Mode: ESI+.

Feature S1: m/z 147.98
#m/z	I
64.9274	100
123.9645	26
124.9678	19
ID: Reads as inorganic or metal-containing ion. tR 6.9 min.

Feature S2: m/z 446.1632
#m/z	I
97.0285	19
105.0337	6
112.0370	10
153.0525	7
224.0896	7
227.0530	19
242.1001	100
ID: Fragments with one fitting formula: 97.0285 C5H5O2+. tR 6.9 min.

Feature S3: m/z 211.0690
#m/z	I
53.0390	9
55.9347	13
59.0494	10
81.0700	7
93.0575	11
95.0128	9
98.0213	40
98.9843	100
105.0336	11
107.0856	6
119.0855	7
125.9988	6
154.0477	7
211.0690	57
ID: Fragments with one fitting formula: 59.0494 C3H7O+, 53.0390 C4H5+. tR 7.4 min.

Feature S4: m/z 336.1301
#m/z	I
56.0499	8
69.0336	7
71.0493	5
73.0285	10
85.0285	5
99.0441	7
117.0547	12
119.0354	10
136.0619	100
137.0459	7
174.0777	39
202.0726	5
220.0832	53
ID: Fragments with one fitting formula: 174.0777 C8H8N5+, 137.0459 C5H5N4O+, 136.0619 C5H6N5+, 119.0354 C5H3N4+, 117.0547 C5H9O3+, 99.0441 C5H7O2+, 85.0285 C4H5O2+, 73.0285 C3H5O2+, 71.0493 C4H7O+, 69.0336 C4H5O+, 56.0499 C3H6N+. Commonly read as 136.0619 (protonated adenine), though other structures fit. tR 7.1 min.

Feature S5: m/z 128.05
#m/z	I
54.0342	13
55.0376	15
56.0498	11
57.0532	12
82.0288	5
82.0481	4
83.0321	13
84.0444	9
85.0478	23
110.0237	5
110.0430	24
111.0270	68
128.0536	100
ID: Not annotated. tR 6.9 min.

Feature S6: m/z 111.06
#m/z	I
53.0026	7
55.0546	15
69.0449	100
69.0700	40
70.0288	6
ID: No confident match or formula. tR 7.3 min.

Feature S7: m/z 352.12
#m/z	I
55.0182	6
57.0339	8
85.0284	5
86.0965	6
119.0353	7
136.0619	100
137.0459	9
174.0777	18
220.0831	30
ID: Fragments with one fitting formula: 174.0777 C8H8N5+, 137.0459 C5H5N4O+, 136.0619 C5H6N5+, 119.0353 C5H3N4+, 86.0965 C5H12N+, 57.0339 C3H5O+, 55.0182 C3H3O+. Commonly read as 136.0619 (protonated adenine), though other structures fit. tR 7.3 min.

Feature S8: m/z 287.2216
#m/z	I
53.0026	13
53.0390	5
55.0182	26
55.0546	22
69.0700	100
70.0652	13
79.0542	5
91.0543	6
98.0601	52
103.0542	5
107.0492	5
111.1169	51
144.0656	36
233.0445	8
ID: Fragments with one fitting formula: 111.1169 C8H15+, 79.0542 C6H7+, 70.0652 C4H8N+, 69.0700 C5H9+, 55.0546 C4H7+, 55.0182 C3H3O+. tR 7.2 min.

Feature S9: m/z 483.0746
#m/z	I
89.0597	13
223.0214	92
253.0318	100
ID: Fragments with one fitting formula: 89.0597 C4H9O2+. tR 7.1 min.

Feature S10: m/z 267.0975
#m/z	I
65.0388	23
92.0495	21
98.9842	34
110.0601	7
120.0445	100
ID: Fragments with one fitting formula: 110.0601 C6H8NO+, 92.0495 C6H6N+, 65.0388 C5H5+. tR 7.2 min.

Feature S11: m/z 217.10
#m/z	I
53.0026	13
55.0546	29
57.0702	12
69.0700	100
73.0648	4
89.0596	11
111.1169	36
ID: Fragments with one fitting formula: 111.1169 C8H15+, 89.0596 C4H9O2+, 69.0700 C5H9+, 57.0702 C4H9+, 55.0546 C4H7+. tR 7.0 min.

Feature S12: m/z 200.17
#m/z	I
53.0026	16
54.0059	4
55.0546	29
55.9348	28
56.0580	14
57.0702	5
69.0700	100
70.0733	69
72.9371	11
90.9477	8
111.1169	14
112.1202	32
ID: Not annotated. tR 7.2 min.

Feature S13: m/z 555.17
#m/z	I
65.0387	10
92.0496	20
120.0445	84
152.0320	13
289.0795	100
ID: Fragments with one fitting formula: 92.0496 C6H6N+, 65.0387 C5H5+. tR 6.9 min.

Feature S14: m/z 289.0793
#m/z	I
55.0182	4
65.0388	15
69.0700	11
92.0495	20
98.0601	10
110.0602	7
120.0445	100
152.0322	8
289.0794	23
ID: Fragments with one fitting formula: 110.0602 C6H8NO+, 98.0601 C5H8NO+, 92.0495 C6H6N+, 69.0700 C5H9+, 65.0388 C5H5+. tR 7.1 min.

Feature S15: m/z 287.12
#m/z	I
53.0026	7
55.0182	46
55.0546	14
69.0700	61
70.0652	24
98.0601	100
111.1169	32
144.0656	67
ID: Possibly a dimer of the ion at 144.0656. Fragments with one fitting formula: 144.0656 C6H10NO3+, 98.0601 C5H8NO+, 70.0652 C4H8N+, 69.0700 C5H9+, 55.0546 C4H7+, 55.0182 C3H3O+. Commonly read as 70.0652 (proline immonium), though other structures fit. tR 7.1 min.

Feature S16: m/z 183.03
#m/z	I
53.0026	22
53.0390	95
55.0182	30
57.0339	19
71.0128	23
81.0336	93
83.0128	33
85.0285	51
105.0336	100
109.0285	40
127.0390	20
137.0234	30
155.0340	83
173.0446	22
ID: Fragments with one fitting formula: 155.0340 C7H7O4+, 127.0390 C6H7O3+, 109.0285 C6H5O2+, 85.0285 C4H5O2+, 83.0128 C4H3O2+, 81.0336 C5H5O+, 71.0128 C3H3O2+, 57.0339 C3H5O+, 55.0182 C3H3O+, 53.0390 C4H5+. tR 7.1 min.

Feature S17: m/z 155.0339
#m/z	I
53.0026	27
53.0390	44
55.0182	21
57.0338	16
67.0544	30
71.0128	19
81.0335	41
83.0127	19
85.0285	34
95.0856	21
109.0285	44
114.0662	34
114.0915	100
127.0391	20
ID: Fragments with one fitting formula: 127.0391 C6H7O3+, 109.0285 C6H5O2+, 85.0285 C4H5O2+, 83.0127 C4H3O2+, 81.0335 C5H5O+, 71.0128 C3H3O2+, 67.0544 C5H7+, 57.0338 C3H5O+, 55.0182 C3H3O+, 53.0390 C4H5+. tR 7.3 min.

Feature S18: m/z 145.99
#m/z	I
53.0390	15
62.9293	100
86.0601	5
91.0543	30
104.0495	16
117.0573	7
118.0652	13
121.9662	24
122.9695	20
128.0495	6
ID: Reads as inorganic or metal-containing ion. tR 7.1 min.

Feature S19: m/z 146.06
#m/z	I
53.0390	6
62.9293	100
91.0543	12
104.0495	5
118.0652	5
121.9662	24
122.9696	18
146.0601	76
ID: Fragments with one fitting formula: 118.0652 C8H8N+, 104.0495 C7H6N+, 91.0543 C7H7+, 53.0390 C4H5+. tR 7.1 min.

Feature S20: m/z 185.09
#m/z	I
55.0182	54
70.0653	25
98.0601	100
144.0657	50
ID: Fragments with one fitting formula: 70.0653 C4H8N+. Commonly read as 70.0653 (proline immonium), though other structures fit. tR 7.1 min.

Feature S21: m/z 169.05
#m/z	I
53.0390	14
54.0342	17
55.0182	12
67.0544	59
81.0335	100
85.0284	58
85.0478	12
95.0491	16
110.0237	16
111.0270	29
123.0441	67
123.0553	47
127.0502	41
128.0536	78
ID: Possibly a dimer of the ion at 85.0284. Fragments with one fitting formula: 127.0502 C5H7N2O2+, 123.0553 C6H7N2O+, 123.0441 C7H7O2+, 110.0237 C5H4NO2+, 95.0491 C6H7O+, 85.0284 C4H5O2+, 81.0335 C5H5O+, 67.0544 C5H7+, 55.0182 C3H3O+, 53.0390 C4H5+. tR 7.0 min.

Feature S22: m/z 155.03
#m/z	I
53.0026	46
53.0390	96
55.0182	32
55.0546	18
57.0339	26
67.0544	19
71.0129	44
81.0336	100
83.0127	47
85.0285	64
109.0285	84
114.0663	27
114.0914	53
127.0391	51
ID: Fragments with one fitting formula: 85.0285 C4H5O2+, 71.0129 C3H3O2+, 57.0339 C3H5O+, 55.0546 C4H7+, 55.0182 C3H3O+, 53.0390 C4H5+. tR 7.1 min.

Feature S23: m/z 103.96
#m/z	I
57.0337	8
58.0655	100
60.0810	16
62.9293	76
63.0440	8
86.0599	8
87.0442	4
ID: Not annotated. tR 6.9 min.

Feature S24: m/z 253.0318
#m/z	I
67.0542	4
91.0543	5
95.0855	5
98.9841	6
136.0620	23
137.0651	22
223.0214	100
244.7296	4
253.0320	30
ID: Not annotated. tR 7.0 min.

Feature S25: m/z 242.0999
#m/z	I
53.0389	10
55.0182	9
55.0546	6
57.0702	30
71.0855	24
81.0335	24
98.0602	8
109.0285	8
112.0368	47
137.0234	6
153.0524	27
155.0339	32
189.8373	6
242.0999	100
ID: Fragments with one fitting formula: 98.0602 C5H8NO+, 71.0855 C5H11+, 57.0702 C4H9+, 55.0546 C4H7+, 55.0182 C3H3O+, 53.0389 C4H5+. tR 7.2 min.

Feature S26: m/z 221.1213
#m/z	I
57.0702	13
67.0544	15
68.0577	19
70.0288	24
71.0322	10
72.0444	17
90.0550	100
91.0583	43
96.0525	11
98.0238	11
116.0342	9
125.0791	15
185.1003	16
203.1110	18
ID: [M+H]+ of C9H17NO5, probably pantothenic acid, CC(C)(CO)C(O)C(=O)NCCC(=O)O. The selected precursor is its M+1 isotope peak. tR 6.9 min.

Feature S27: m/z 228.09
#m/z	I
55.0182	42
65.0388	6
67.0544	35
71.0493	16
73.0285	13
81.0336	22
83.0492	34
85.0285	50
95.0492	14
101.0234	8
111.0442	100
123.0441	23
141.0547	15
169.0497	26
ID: Fragments with one fitting formula: 95.0492 C6H7O+, 83.0492 C5H7O+, 81.0336 C5H5O+, 71.0493 C4H7O+, 67.0544 C5H7+, 65.0388 C5H5+, 55.0182 C3H3O+. tR 6.9 min.

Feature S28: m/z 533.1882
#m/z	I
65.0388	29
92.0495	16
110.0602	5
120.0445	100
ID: Fragments with one fitting formula: 110.0602 C6H8NO+, 92.0495 C6H6N+, 65.0388 C5H5+. tR 6.9 min.

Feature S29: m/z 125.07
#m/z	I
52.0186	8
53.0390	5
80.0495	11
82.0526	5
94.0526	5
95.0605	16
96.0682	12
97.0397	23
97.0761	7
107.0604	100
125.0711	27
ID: Fragments with one fitting formula: 107.0604 C6H7N2+, 97.0761 C5H9N2+, 97.0397 C4H5N2O+, 95.0605 C5H7N2+, 80.0495 C5H6N+, 52.0186 C3H2N+. tR 7.0 min.

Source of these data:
Mass spectrometer: Q Exactive
Material: metabolite standard mixture 2 (amino acids, organic acids, sugars, lactones, carnitine, choline)
Method: MS/MS fragmentation, positive mode
Run type: standard
Study: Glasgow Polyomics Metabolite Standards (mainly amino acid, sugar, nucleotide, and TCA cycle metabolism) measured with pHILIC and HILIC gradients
